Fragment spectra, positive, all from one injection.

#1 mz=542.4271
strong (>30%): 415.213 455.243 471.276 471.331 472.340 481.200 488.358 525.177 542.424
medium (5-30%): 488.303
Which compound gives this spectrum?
Best ion formula, uncertain: C27H60NO9+. This spectrum alone may not be enough to confirm it. Much of the strong signal is not assigned to this ion. RT = 1.2 min

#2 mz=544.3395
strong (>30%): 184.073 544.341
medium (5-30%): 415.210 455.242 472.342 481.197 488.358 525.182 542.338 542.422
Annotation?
Likely formula C28H50NO7P ([M+H]+, ion C28H51NO7P+). RT = 1.2 min

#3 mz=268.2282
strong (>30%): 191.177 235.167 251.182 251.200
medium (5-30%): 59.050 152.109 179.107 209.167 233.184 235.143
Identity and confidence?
Best ion formula, uncertain: C16H30NO2+. Much of the strong signal is not assigned to this ion. RT = 1.2 min

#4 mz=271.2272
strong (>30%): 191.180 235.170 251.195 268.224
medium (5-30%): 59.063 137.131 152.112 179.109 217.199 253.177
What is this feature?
Best ion formula, uncertain: C16H31O3+. Much of the strong signal is not assigned to this ion. RT = 1.2 min

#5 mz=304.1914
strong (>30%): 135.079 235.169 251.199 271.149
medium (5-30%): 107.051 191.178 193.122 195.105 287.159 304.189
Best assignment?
Best ion formula, uncertain: C18H26NO3+. Much of the strong signal is not assigned to this ion. RT = 1.2 min

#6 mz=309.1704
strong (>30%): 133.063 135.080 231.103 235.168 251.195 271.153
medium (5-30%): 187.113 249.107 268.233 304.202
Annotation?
Best ion formula, uncertain: C17H25O5+. Confidence 0.59. RT = 1.2 min.
Fragment ions: 133.063 = C9H9O+; 135.080 = C9H11O+; 231.103 = C14H15O3+; 235.168 = C15H23O2+; 271.153 = C14H23O5+

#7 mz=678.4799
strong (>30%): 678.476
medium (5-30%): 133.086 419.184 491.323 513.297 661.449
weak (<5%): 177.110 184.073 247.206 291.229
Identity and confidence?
Best ion formula, uncertain: C35H68NO11+. Confidence 0.61. RT = 1.3 min.
Fragment ions: 133.086 = C6H13O3+; 247.206 = C17H27O+; 491.323 = C25H47O9+; 661.449 = C35H65O11+; 678.476 = C35H68NO11+ precursor
Ranked candidates for C35H64O11 [M+NH4]+: CCCCCCCCCc1ccc(OCCOCCOCCOCCOCCOCCOCCOCCOCCOCCO)cc1 48%; other 52%

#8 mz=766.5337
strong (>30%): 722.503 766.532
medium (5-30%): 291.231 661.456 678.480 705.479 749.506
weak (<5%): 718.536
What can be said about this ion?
Best ion formula, uncertain: C39H76NO13+. Confidence 0.70. RT = 1.3 min.
Fragment ions: 291.231 = C19H31O2+; 661.456 = C35H65O11+; 678.480 = C35H68NO11+; 705.479 = C37H69O12+; 722.503 = C37H72NO12+; 749.506 = C39H73O13+; 766.532 = C39H76NO13+ precursor

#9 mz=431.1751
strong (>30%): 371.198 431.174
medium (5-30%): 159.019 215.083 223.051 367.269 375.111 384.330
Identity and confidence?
Formula candidates: C21H27N4O4S+, score 0.09. RT = 1.3 min

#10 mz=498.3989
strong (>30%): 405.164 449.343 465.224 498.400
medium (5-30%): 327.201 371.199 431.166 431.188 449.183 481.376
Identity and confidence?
Best ion formula, uncertain: C25H56NO8+. This spectrum alone may not be enough to confirm it. Much of the strong signal is not assigned to this ion. RT = 1.3 min

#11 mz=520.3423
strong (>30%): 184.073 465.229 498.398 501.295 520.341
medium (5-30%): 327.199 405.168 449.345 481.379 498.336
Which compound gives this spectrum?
The ion is C26H51NO7P+. A better scan would help confirm this. Much of the strong signal is not assigned to this ion. RT = 1.3 min

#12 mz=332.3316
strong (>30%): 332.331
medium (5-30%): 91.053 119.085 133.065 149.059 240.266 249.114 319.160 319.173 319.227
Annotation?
Best ion formula, uncertain: C23H42N+. RT = 1.3 min

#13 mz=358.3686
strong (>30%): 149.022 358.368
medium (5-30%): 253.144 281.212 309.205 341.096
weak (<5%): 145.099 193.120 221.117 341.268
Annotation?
Best ion formula, uncertain: C22H48NO2+. A better scan would help confirm this. RT = 1.4 min

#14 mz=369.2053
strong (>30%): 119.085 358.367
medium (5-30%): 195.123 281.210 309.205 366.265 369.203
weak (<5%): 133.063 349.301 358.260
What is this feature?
Best ion formula, uncertain: C23H29O4+. A better scan would help confirm this. Much of the strong signal is not assigned to this ion. RT = 1.4 min

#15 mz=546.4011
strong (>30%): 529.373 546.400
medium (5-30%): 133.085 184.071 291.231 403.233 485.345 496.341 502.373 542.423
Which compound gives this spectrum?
The ion is C29H56NO8+. A better scan would help confirm this. Confidence 0.94. RT = 1.4 min.
Fragment ions: 291.231 = C19H31O2+; 403.233 = C20H35O8+; 485.345 = C27H49O7+; 502.373 = C27H52NO7+; 529.373 = C29H53O8+; 546.400 = C29H56NO8+ precursor

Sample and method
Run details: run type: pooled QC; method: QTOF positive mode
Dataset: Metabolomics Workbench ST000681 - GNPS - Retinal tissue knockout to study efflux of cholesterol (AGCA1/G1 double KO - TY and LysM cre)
Keywords: Metabolomics Workbench, ST000681, MS analysis
